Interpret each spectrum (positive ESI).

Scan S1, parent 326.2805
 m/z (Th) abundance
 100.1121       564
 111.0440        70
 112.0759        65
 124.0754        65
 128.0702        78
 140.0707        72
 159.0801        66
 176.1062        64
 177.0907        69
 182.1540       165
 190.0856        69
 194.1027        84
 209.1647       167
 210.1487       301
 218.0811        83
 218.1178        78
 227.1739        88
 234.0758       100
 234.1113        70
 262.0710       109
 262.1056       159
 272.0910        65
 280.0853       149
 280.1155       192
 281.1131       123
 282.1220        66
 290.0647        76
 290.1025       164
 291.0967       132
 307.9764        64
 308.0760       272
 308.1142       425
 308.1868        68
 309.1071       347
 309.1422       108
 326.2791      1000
Composition C18H36N3O2+; not identified further. Another ion of the same compound would help confirm this. It comes off at 114 s.

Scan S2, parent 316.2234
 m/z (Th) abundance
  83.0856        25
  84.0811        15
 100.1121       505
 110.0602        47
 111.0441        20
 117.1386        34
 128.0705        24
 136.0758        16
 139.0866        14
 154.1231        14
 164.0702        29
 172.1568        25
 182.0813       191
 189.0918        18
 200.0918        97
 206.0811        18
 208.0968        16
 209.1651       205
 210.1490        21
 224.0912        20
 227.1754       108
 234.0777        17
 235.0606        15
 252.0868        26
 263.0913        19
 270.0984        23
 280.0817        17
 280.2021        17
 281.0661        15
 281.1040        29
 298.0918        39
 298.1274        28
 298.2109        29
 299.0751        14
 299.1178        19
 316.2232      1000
Ion formula probably C15H30N3O4+. It comes off at 115 s.
Peak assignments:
- m/z 316.2232 precursor
- m/z 227.1754 C12H23N2O2+
- m/z 210.1490 C12H20NO2+
- m/z 209.1651 C12H21N2O+
- m/z 200.0918 C9H14NO4+
- m/z 164.0702 C9H10NO2+
- m/z 128.0705 C6H10NO2+
- m/z 117.1386 C6H17N2+
- m/z 110.0602 C6H8NO+
- m/z 100.1121 C6H14N+
- m/z 83.0856 C6H11+

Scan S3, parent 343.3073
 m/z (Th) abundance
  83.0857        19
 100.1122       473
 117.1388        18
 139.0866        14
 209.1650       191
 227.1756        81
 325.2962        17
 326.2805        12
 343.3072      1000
[M+H]+ of C18H38N4O2; best candidate, uncertain: N,N'-bis(6-aminohexyl)hexanediamide, NCCCCCCNC(=O)CCCCC(=O)NCCCCCCN. It comes off at 118 s.
Peak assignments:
- m/z 343.3072 precursor
- m/z 227.1756 C12H23N2O2+
- m/z 100.1122 C6H14N+
- m/z 83.0857 C6H11+
Structure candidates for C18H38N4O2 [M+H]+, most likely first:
- N,N'-bis(6-aminohexyl)hexanediamide, NCCCCCCNC(=O)CCCCC(=O)NCCCCCCN: 0.58
- other: 0.42

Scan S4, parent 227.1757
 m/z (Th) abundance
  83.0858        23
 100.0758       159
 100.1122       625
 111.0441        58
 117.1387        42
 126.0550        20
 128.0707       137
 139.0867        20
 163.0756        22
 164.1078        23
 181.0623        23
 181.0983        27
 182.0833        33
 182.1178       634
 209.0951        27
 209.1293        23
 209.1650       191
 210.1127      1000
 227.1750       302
Composition C12H23N2O2+; not identified further. It comes off at 118 s.
Peak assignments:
- m/z 227.1750 precursor
- m/z 209.1650 C12H21N2O+
- m/z 182.1178 C10H16NO2+
- m/z 128.0707 C6H10NO2+
- m/z 117.1387 C6H17N2+
- m/z 111.0441 C6H7O2+
- m/z 100.1122 C6H14N+
- m/z 100.0758 C5H10NO+
Structure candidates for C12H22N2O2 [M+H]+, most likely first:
- 1,8-diazacyclotetradecane-2,7-dione, O=C1CCCCC(=O)NCCCCCCN1: 0.16
- other: 0.84

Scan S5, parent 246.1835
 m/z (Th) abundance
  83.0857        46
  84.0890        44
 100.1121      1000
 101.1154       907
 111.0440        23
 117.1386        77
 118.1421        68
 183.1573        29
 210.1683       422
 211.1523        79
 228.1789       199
By mass alone: 100.1121 C6H14N+. It comes off at 119 s.

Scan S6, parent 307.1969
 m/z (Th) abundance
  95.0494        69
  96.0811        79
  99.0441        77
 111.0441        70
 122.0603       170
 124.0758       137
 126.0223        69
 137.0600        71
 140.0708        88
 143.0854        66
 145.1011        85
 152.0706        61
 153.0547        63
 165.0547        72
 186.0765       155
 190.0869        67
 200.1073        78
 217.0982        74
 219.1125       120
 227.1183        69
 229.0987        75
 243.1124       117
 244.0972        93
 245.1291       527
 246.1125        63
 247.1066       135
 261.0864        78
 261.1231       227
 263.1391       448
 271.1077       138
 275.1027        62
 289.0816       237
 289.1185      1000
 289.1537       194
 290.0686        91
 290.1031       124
By mass alone: 99.0441 C5H7O2+, 96.0811 C6H10N+, 95.0494 C6H7O+. It comes off at 130 s.

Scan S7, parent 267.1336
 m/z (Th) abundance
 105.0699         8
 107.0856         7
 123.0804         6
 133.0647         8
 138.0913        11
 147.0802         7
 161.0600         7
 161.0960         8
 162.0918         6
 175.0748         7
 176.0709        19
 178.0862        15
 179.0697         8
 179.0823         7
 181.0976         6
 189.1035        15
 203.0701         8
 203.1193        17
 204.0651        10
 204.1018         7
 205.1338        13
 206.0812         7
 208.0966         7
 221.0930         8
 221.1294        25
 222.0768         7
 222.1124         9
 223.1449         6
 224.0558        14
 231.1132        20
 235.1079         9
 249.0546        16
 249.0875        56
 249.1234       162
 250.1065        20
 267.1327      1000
Precursor loses NH3 to 250.1065, H2O to 249.1234, 2 H2O to 231.1132, C3H9NO2 to 176.0709. By mass alone: 138.0913 C8H12NO+, 105.0699 C8H9+. It comes off at 133 s.

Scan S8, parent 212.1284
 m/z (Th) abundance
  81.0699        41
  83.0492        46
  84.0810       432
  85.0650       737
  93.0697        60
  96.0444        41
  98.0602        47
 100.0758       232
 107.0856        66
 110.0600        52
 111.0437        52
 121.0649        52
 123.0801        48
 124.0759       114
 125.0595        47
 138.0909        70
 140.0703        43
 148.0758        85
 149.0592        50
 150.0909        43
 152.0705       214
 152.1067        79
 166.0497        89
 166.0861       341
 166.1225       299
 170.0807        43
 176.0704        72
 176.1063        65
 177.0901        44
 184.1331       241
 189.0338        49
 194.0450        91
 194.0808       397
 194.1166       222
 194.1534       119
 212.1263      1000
Precursor loses CO to 184.1331, CH2O2 to 166.1225, C2H6O to 166.0861, C2H4O2 to 152.1067. By mass alone: 166.1225 C10H16NO+, 152.1067 C9H14NO+, 152.0705 C8H10NO2+, 125.0595 C7H9O2+, 124.0759 C7H10NO+, 121.0649 C8H9O+, 110.0600 C6H8NO+, 107.0856 C8H11+, 100.0758 C5H10NO+, 98.0602 C5H8NO+, 96.0444 C5H6NO+, 93.0697 C7H9+, 85.0650 C5H9O+, 84.0810 C5H10N+, 83.0492 C5H7O+, 81.0699 C6H9+. Possible markers: 84.0810 (lysine or pipecolate immonium). It comes off at 136 s.

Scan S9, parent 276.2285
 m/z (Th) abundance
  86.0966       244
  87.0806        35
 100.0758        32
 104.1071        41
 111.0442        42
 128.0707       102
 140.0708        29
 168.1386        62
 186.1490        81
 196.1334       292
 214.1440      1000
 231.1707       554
Precursor loses C2H7N to 231.1707. By mass alone: 168.1386 C10H18NO+, 86.0966 C5H12N+. Possible markers: 86.0966 (leucine or isoleucine immonium). Formula candidates: C13H30N3O3+ 0.19. It comes off at 141 s.

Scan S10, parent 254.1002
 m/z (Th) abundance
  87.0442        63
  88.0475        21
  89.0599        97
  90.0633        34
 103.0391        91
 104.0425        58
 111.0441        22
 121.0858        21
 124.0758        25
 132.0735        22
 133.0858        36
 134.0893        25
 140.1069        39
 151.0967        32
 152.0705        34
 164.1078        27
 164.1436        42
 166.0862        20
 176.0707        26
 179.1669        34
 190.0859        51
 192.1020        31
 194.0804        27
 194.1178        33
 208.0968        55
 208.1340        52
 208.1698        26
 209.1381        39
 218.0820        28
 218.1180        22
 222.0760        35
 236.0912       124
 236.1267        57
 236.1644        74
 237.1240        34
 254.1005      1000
Ion formula probably C10H17NNaO5+. Another ion of the same compound would help confirm this. It comes off at 152 s.

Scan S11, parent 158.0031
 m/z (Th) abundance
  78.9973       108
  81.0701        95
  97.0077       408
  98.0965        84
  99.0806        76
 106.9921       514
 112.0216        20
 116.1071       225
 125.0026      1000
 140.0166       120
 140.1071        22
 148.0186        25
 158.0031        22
Not annotated. It comes off at 154 s.

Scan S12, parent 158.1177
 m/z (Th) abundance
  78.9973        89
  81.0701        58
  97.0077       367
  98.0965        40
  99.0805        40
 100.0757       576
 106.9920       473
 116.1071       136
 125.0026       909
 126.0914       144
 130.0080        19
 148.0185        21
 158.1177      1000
Composition C8H16NO2+; not identified further. It comes off at 163 s.

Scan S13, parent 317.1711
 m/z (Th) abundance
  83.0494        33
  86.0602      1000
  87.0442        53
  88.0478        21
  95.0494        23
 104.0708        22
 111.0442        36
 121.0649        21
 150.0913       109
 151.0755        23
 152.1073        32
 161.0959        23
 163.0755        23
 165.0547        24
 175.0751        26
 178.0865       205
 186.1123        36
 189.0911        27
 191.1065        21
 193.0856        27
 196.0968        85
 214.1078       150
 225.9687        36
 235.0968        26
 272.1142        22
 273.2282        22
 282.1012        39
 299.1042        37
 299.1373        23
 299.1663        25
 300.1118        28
[M+H]+ of C14H24N2O6; best candidate, uncertain: 4-{5-[(3-carboxypropyl)carbamoyl]pentanamido}butanoic acid, O=C(O)CCCNC(=O)CCCCC(=O)NCCCC(=O)O. Class: Carboxylic acids and derivatives. It comes off at 166 s.
Peak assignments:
- m/z 214.1078 C10H16NO4+
- m/z 196.0968 C10H14NO3+
- m/z 150.0913 C9H12NO+
- m/z 87.0442 C4H7O2+
- m/z 86.0602 C4H8NO+
Structure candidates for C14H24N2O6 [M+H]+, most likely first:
- 4-{5-[(3-carboxypropyl)carbamoyl]pentanamido}butanoic acid, O=C(O)CCCNC(=O)CCCCC(=O)NCCCC(=O)O: 0.55
- other: 0.45

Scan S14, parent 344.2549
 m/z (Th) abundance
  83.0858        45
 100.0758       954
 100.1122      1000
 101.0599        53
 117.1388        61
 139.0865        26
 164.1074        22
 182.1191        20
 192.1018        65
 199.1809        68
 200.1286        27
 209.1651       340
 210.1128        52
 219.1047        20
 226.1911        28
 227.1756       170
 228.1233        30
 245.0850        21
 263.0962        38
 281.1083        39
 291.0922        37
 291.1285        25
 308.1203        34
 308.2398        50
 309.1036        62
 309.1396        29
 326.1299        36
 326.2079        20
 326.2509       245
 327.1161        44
Formula candidates: C17H34N3O4+ 0.55. If right, neutral C17H33N3O4, [M+H]+. Assuming C17H34N3O4+: fragment formulas: 227.1756 C12H23N2O2+, 209.1651 C12H21N2O+, 199.1809 C11H23N2O+, 117.1388 C6H17N2+, 101.0599 C5H9O2+, 100.1122 C6H14N+, 100.0758 C5H10NO+, 83.0858 C6H11+. It comes off at 167 s.

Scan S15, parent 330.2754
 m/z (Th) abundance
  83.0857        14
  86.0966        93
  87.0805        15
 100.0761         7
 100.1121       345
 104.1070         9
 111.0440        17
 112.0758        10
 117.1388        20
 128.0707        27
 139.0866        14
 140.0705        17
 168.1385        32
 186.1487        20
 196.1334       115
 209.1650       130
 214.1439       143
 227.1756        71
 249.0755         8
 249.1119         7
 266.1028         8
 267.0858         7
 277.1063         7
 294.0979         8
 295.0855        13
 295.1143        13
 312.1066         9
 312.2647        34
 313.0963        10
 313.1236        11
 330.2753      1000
C17H36N3O3+; most likely C17H35N3O3 as [M+H]+. No structure assigned. It comes off at 169 s.
Peak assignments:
- m/z 330.2753 precursor
- m/z 312.2647 C17H34N3O2+
- m/z 227.1756 C12H23N2O2+
- m/z 214.1439 C11H20NO3+
- m/z 186.1487 C10H20NO2+
- m/z 168.1385 C10H18NO+
- m/z 140.0705 C7H10NO2+
- m/z 128.0707 C6H10NO2+
- m/z 117.1388 C6H17N2+
- m/z 111.0440 C6H7O2+
- m/z 100.1121 C6H14N+
- m/z 87.0805 C5H11O+
- m/z 86.0966 C5H12N+
- m/z 83.0857 C6H11+

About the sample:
Source given for the study: environmental samples
Acquired on: Q Exactive
Study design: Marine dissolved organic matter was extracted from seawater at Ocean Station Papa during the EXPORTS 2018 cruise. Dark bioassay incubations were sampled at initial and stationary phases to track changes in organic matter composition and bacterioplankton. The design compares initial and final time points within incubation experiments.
This injection: material: seawater dissolved organic matter extract; setting: dark incubation experiment; extract: PPL solid-phase extraction, methanol eluate
Title: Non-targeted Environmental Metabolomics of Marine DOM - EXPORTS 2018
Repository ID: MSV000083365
